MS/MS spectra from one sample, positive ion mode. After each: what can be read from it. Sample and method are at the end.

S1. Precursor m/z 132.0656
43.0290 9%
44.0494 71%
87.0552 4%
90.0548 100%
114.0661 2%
[M+H]+ of C5H9NO3; best candidate, uncertain: N-acetylalanine, CC(=O)NC(C)C(=O)O. Class: Carboxylic acids and derivatives. This scan alone may not settle the call. The spectrum may be mixed. Retention time: 9.0 min. CE 50.
Peaks: 90.0548 C3H8NO2+ loss of C2H2O | 44.0494 C2H6N+ loss of C3H4O3
Ranked candidates for C5H9NO3 [M+H]+: N-acetylalanine, CC(=O)NC(C)C(=O)O, p=55% | something else, p=45%

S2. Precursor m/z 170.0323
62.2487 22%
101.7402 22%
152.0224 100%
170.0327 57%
Likely Creatine, CN(CC(=O)O)C(=N)N (C4H9N3O2, [M+K]+). Class: Carboxylic acids and derivatives. This ion alone may not settle the call. Retention time: 9.0 min. CE 50.
Peaks: 170.0327 C4H9KN3O2+ (precursor) | 152.0224 C4H7KN3O+ loss of H2O

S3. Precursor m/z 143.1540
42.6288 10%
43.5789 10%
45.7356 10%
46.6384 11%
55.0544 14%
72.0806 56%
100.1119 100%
Ion formula C8H19N2+; adduct and structure open. Retention time: 9.1 min. CE 50.
Peaks: 100.1119 C6H14N+ loss of C2H5N | 72.0806 C4H10N+ loss of C4H9N | 55.0544 C4H7+ loss of C4H12N2

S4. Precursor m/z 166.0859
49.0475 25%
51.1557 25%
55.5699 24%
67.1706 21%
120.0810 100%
Ion C9H12NO2+, likely [M+H]+ of C9H11NO2; structure open. This scan alone may not settle the call. Retention time: 9.1 min. CE 50.
Peaks: 120.0810 C8H10N+ loss of CH2O2
Ranked candidates for C9H11NO2 [M+H]+: Phenylalanine, NC(Cc1ccccc1)C(=O)O, p=33% | something else, p=67%

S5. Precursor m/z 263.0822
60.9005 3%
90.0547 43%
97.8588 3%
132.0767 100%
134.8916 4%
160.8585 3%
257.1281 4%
Ion formula probably C8H20KN2O3S+. This ion alone may not settle the call. The spectrum may be mixed. Retention time: 9.1 min. CE 50.

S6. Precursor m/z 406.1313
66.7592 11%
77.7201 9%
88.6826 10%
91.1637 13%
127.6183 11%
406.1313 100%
Ion formula C14H25NNaO11+; adduct and structure open. This scan alone may not settle the call. Retention time: 9.0 min. CE 50.

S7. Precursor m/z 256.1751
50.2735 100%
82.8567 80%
Ion formula C10H26NO6+; adduct and structure open. This ion alone may not settle the call. Some main peaks are unassigned, so the spectrum may be mixed. Retention time: 9.1 min. CE 50.

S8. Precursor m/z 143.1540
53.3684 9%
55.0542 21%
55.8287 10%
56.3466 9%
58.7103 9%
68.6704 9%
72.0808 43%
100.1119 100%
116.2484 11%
Ion formula C8H19N2+; adduct and structure open. Retention time: 9.0 min. CE 50.
Peaks: 100.1119 C6H14N+ loss of C2H5N | 72.0808 C4H10N+ loss of C4H9N | 55.0542 C4H7+ loss of C4H12N2

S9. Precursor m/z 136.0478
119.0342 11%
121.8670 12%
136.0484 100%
Ion formula C4H7N3NaO+; adduct and structure open. This ion alone may not settle the call. Retention time: 9.1 min. CE 50.

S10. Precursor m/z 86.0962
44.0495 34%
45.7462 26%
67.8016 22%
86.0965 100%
Ion formula C5H12N+; adduct and structure open. This scan alone may not settle the call. Retention time: 9.0 min. CE 50.

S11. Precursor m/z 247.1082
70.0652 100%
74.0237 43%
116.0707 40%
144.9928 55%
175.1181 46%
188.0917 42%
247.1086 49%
Ion C8H20N2NaO3S+, likely [M+Na]+ of C8H20N2O3S; structure open. Class: Organic sulfonic acids and derivatives. This scan alone may not settle the call. The spectrum may be mixed. Retention time: 9.0 min. CE 50.
Peaks: 247.1086 C8H20N2NaO3S+ (precursor) | 144.9928 C3H6NaO3S+ | 116.0707 C5H10NO2+ | 74.0237 C2H4NO2+ | 70.0652 C4H8N+
Ranked candidates for C8H20N2O3S [M+Na]+: 3-[3-aminopropyl(dimethyl)azaniumyl]propane-1-sulfonate, C[N+](C)(CCCN)CCCS(=O)(=O)[O-], p=26% | something else, p=74%

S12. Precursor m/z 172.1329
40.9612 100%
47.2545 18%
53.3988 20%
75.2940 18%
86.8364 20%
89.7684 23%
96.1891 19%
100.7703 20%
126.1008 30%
Ion formula probably C9H18NO2+. Some main peaks are unassigned, so the spectrum may be mixed. The spectrum may be mixed. Retention time: 9.1 min. CE 50.

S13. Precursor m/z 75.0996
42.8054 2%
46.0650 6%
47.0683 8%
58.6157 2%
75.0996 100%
Ion formula C4H12N+; adduct and structure open. What was isolated is the M+1 isotope of that ion. Retention time: 9.0 min. CE 50.

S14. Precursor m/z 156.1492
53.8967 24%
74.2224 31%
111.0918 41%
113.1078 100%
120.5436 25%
Ion C8H18N3+, likely [M+H]+ of C8H17N3; structure open. Retention time: 9.0 min. CE 50.
Peaks: 113.1078 C6H13N2+ loss of C2H5N | 111.0918 C6H11N2+ loss of C2H7N
Ranked candidates for C8H17N3 [M+H]+: 1-Ethyl-3-(3-dimethylaminopropyl)carbodiimide, CCN=C=NCCCN(C)C, p=44% | 2-(2-propyl-4,5-dihydroimidazol-1-yl)ethanamine, CCCC1=NCCN1CCN, p=4% | 1,5-diazabicyclo[3.3.1]nonan-3-ylmethanamine, NCC1CN2CCCN(C1)C2, p=3% | something else, p=49%

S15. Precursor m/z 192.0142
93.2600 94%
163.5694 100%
Ion formula probably C4H8KN3NaO2+. This ion alone may not settle the call. Some main peaks are unassigned, so the spectrum may be mixed. Retention time: 9.1 min. CE 50.

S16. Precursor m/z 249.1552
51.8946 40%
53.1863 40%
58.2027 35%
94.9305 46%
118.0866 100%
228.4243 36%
Ion formula probably C9H21N4O4+. Some main peaks are unassigned, so the spectrum may be mixed. Retention time: 9.1 min. CE 50.

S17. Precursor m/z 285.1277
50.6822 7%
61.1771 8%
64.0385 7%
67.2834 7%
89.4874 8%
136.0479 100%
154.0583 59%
Ion formula probably C8H18N6NaO4+. Retention time: 9.1 min. CE 50.
Peaks: 154.0583 C4H9N3NaO2+ | 136.0479 C4H7N3NaO+ | 64.0385 CH6NO2+

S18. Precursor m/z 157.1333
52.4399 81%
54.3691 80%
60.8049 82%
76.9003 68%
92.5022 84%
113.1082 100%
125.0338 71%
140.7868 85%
Ion formula C8H17N2O+; adduct and structure open. This scan alone may not settle the call. Some main peaks are unassigned, so the spectrum may be mixed. Retention time: 9.0 min. CE 50.

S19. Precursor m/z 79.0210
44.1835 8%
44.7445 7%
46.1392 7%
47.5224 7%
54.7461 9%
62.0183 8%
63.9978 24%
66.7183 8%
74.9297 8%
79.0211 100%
Ion C2H7OS+, likely [M+H]+ of C2H6OS; structure open. Retention time: 9.0 min. CE 50.

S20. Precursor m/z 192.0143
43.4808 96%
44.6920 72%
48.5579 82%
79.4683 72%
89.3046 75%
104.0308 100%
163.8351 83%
Ion formula probably C4H8KN3NaO2+. This ion alone may not settle the call. Some main peaks are unassigned, so the spectrum may be mixed. Retention time: 9.0 min. CE 50.

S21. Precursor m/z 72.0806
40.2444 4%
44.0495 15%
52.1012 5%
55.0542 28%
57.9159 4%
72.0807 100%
Ion C4H10N+, likely [M+H]+ of C4H9N; structure open. Retention time: 9.0 min. CE 50.
Peaks: 72.0807 C4H10N+ (precursor) | 55.0542 C4H7+ loss of NH3 | 44.0495 C2H6N+ loss of C2H4
Ranked candidates for C4H9N [M+H]+: Pyrrolidine, C1CCNC1, p=18% | something else, p=82%

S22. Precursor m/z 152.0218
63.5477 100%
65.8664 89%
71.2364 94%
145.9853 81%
Ion formula C4H7KN3O+; adduct and structure open. This ion alone may not settle the call. Some main peaks are unassigned, so the spectrum may be mixed. Retention time: 9.0 min. CE 50.

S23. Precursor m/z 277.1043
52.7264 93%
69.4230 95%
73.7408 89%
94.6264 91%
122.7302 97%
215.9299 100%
Ion formula probably C10H22KO6+. This ion alone may not settle the call. Some main peaks are unassigned, so the spectrum may be mixed. Retention time: 9.1 min. CE 50.

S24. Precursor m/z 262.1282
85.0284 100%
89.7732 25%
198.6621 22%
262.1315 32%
Ion formula C11H20NO6+; adduct and structure open. This scan alone may not settle the call. Retention time: 9.0 min. CE 50.
Peaks: 85.0284 C4H5O2+

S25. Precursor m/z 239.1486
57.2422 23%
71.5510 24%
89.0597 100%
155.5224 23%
Ion formula C10H23O6+; adduct and structure open. This scan alone may not settle the call. Retention time: 9.0 min. CE 50.
Peaks: 89.0597 C4H9O2+
Ranked candidates for C10H22O6 [M+H]+: pentaethylene glycol, OCCOCCOCCOCCOCCO, p=39% | something else, p=61%

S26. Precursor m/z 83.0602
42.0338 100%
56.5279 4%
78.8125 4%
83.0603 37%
Ion formula C4H7N2+; adduct and structure open. This scan alone may not settle the call. Retention time: 9.1 min. CE 50.
Peaks: 83.0603 C4H7N2+ (precursor) | 42.0338 C2H4N+ loss of C2H3N

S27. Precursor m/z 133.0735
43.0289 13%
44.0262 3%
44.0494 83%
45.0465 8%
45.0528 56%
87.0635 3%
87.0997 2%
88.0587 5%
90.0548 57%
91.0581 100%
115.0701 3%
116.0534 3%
Small ions: 90.0548 C3H8NO2+, 44.0494 C2H6N+. The spectrum may be mixed. Retention time: 9.0 min. CE 50.

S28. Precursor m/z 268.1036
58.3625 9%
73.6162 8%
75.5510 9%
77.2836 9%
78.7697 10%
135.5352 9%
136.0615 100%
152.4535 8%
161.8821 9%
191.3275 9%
Ion formula C10H14N5O4+; adduct and structure open. This scan alone may not settle the call. Retention time: 9.0 min. CE 50.
Peaks: 136.0615 C5H6N5+
Ranked candidates for C10H13N5O4 [M+H]+: 2-(hydroxymethyl)-5-(2-imino-1H-purin-9-yl)oxolane-3,4-diol, N=c1nc2c(c[nH]1)ncn2C1OC(CO)C(O)C1O, p=14% | Adenosine, Nc1ncnc2c1ncn2C1OC(CO)C(O)C1O, p=5% | 2-(6-aminopurin-9-yl)oxane-3,4,5-triol, Nc1ncnc2c1ncn2C1OCC(O)C(O)C1O, p=4% | Nc1nncc2c1ncn2C1OC(CO)C(O)C1O, p=3% | something else, p=74%

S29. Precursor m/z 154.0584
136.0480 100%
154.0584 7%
Ion C4H9N3NaO2+, likely [M+Na]+ of C4H9N3O2; structure open. This scan alone may not settle the call. Retention time: 9.0 min. CE 50.
Peaks: 154.0584 C4H9N3NaO2+ (precursor) | 136.0480 C4H7N3NaO+ loss of H2O
Ranked candidates for C4H9N3O2 [M+Na]+: Creatine, CN(CC(=O)O)C(=N)N, p=33% | 3-Guanidinopropionic acid, NC(N)=NCCC(=O)O, p=3% | something else, p=64%

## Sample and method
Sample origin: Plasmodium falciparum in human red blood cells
Mass spectrometer: Thermo Orbitrap Exploris 240
Health: infected
Time: 8 h
Strain: PfD7-GFP
Dose: 41 µM
Material: red blood cells
This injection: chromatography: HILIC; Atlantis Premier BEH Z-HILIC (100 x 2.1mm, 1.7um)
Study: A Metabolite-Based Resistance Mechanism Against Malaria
